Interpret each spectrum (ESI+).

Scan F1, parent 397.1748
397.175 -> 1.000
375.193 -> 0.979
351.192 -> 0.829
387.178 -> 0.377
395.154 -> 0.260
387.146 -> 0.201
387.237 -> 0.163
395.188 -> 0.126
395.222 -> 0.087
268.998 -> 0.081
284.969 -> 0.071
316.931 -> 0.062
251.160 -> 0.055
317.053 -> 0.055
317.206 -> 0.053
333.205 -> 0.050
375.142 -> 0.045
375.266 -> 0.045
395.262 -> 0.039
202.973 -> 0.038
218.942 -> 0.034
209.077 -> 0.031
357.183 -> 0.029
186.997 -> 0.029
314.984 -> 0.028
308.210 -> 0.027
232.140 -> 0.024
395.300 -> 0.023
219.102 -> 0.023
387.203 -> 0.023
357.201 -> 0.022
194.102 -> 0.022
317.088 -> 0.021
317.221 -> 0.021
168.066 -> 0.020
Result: Tentative composition C20H31KNaO4+. This ion alone may not settle the call. Some main peaks are unassigned, so the spectrum may be mixed. Observed at 30 s.

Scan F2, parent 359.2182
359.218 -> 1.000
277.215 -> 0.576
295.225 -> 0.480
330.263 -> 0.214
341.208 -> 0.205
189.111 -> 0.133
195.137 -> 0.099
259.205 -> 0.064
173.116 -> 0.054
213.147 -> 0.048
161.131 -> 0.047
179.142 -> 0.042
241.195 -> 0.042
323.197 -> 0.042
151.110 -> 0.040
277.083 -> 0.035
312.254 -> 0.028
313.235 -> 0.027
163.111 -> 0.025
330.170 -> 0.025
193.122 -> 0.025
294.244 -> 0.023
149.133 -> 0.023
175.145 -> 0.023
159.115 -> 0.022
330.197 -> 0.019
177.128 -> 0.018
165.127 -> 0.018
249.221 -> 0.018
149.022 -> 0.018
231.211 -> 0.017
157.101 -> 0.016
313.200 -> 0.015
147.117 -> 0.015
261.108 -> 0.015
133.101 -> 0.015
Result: Tentatively Prostaglandin A1, CCCCCC(O)C=CC1C=CC(=O)C1CCCCCCC(=O)O (C20H32O4, [M+Na]+). Confidence 0.70. Observed at 32 s.
Fragment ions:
  m/z 359.218 C20H32NaO4+ precursor
  m/z 341.208 C20H30NaO3+ (loss of H2O)
  m/z 277.215 C18H29O2+ (loss of C2H3NaO2)
  m/z 259.205 C18H27O+
  m/z 241.195 C18H25+
  m/z 213.147 C10H22NaO3+
  m/z 195.137 C12H19O2+
  m/z 193.122 C12H17O2+
  m/z 189.111 C9H17O4+
  m/z 179.142 C12H19O+
  m/z 173.116 C9H17O3+
  m/z 163.111 C11H15O+
  m/z 151.110 C8H16NaO+
  m/z 149.133 C11H17+
Possible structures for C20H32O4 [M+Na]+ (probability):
  Prostaglandin A1, CCCCCC(O)C=CC1C=CC(=O)C1CCCCCCC(=O)O 0.70
  CCCCCC=CCC1C(O)CC(=O)C1CC=CCCCC(=O)O 0.05
  other 0.25

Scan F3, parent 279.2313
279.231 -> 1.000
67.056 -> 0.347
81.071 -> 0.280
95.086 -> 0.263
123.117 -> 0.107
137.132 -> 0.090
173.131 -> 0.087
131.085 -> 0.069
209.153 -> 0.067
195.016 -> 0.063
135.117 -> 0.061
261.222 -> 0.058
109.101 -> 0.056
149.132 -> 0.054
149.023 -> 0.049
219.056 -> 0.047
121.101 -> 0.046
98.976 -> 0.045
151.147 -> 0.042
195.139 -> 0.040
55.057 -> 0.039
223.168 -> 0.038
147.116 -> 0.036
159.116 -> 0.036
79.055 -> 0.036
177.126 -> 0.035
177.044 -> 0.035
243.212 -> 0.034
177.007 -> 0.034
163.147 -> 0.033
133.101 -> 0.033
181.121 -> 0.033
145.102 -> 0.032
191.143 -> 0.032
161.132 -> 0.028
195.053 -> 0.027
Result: The ion is C18H31O2+. Observed at 44 s.

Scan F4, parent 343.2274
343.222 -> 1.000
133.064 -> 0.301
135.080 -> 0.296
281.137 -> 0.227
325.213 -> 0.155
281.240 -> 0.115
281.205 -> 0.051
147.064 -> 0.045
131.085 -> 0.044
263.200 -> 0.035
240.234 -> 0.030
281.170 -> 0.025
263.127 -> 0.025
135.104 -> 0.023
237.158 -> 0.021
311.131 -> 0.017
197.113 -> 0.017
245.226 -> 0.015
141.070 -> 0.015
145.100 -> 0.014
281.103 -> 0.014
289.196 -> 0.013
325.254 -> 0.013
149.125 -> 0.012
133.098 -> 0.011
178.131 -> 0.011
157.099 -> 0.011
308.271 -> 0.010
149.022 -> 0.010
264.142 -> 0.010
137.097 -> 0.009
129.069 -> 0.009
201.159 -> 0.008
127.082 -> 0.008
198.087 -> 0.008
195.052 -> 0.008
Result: Low-mass fragments fit 135.080 C9H11O+, 131.085 C10H11+. Observed at 47 s.

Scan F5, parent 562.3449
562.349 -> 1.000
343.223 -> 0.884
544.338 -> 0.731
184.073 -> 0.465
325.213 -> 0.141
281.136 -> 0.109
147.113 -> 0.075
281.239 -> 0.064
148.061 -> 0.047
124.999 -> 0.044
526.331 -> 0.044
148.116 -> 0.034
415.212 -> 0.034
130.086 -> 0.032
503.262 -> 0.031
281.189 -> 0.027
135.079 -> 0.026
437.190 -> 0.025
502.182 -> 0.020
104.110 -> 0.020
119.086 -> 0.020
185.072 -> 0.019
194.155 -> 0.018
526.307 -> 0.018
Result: Ranked ion formulas (unconfirmed): C28H49N3NaO7+ (score 0.45, explains 82%). Observed at 48 s.

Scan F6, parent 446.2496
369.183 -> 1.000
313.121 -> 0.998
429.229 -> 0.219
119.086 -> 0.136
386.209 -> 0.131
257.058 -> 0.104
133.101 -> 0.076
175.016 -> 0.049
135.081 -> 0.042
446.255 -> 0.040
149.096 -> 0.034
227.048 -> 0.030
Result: Low-mass fragments fit 133.101 C10H13+, 119.086 C9H11+. Observed at 52 s.

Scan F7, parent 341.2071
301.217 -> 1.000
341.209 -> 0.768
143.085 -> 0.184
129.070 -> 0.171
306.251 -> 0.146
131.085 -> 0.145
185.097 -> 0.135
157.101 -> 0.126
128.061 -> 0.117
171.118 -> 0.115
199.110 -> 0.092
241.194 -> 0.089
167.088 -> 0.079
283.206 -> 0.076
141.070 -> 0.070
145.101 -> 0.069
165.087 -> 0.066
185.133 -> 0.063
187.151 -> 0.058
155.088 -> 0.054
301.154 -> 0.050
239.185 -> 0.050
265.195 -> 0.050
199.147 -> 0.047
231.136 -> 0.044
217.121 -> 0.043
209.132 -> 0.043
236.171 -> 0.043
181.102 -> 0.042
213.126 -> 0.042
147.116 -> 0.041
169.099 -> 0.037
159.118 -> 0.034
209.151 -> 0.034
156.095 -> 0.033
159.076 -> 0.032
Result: Low-mass fragments fit 157.101 C12H13+, 145.101 C11H13+, 143.085 C11H11+, 141.070 C11H9+, 131.085 C10H11+, 129.070 C10H9+. Ranked ion formulas (unconfirmed): C20H30NaO3+ (score 0.08, explains 72%). Observed at 54 s.

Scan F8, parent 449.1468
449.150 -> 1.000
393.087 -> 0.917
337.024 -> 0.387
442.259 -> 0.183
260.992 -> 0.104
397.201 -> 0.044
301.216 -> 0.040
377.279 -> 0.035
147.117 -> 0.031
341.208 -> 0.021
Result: Ranked ion formulas (unconfirmed): C19H31O8P2+ (score 0.17, explains 62%). Observed at 55 s.

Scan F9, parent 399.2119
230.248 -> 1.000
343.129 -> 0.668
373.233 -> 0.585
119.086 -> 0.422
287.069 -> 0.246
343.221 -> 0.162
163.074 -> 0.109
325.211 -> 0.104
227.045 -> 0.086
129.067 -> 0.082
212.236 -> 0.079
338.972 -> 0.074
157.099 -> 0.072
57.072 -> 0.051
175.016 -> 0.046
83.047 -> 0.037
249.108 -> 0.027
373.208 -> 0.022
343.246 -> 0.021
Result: Mass differences fit C2H2O3 to 325.211. Low-mass fragments fit 119.086 C9H11+. Observed at 59 s.

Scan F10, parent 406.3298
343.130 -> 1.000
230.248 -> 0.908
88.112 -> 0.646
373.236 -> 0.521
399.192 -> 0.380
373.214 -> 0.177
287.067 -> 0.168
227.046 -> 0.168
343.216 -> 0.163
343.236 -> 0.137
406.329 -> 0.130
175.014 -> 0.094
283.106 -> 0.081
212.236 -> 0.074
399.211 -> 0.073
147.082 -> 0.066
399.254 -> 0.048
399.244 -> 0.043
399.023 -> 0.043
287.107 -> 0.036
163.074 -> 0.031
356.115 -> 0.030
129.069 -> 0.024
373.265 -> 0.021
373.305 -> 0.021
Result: Tentative composition C25H44NO3+. Some main peaks are unassigned, so the spectrum may be mixed. Observed at 60 s.

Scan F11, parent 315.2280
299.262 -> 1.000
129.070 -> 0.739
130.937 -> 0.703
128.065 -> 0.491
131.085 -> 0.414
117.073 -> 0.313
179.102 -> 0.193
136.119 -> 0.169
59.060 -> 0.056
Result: Low-mass fragments fit 59.060 C2H7N2+. Observed at 62 s.

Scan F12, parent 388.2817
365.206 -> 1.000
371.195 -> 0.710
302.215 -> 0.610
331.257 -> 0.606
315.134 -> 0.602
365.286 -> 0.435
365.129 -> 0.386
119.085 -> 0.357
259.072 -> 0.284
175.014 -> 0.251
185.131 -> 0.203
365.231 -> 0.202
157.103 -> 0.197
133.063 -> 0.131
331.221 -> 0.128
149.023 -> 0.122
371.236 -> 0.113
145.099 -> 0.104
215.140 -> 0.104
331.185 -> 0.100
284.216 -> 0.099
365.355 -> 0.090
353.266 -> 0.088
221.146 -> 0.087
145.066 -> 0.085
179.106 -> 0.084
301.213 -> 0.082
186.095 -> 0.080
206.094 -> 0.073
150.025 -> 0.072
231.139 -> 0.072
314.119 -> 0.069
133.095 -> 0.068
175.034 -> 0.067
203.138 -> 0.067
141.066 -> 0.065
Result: Low-mass fragments fit 119.085 C9H11+. Observed at 65 s.

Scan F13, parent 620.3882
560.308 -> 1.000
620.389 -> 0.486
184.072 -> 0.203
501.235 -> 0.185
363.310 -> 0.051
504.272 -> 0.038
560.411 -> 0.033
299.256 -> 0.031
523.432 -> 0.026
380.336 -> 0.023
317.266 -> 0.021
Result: Tentative composition C31H59NO9P+. This scan alone may not settle the call. Confidence 0.57. Observed at 112 s.
Fragment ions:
  m/z 620.389 C31H59NO9P+ precursor
  m/z 560.308 C28H49O9P+•
  m/z 363.310 C20H43O5+

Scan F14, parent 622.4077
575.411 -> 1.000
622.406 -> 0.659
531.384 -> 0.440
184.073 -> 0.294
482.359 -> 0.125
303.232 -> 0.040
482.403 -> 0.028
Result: Ranked ion formulas (unconfirmed): C38H56NO6+ (score 0.40, explains 91%). Observed at 121 s.

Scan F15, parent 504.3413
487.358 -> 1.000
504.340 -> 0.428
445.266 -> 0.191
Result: Tentative composition C24H52NNaO6P+. Some main peaks are unassigned, so the spectrum may be mixed. Observed at 124 s.

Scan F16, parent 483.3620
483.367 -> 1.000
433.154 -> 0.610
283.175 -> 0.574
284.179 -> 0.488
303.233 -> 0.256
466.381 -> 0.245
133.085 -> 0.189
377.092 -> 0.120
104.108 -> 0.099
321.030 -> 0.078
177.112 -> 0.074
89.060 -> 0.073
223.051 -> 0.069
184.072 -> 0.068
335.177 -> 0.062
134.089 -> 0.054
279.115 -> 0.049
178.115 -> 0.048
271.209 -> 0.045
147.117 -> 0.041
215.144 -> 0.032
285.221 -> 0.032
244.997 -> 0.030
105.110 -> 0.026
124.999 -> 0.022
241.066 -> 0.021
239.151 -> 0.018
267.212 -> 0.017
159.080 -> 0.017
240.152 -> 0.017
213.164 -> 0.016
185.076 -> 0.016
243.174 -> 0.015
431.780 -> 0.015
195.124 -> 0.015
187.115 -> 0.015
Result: Low-mass fragments fit 147.117 C11H15+, 104.108 C5H14NO+, 89.060 C4H9O2+. Often a marker: 104.108 (choline); isomers are possible. Observed at 126 s.

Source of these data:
Organism: Homo sapiens
Run details: material: plasma
Study: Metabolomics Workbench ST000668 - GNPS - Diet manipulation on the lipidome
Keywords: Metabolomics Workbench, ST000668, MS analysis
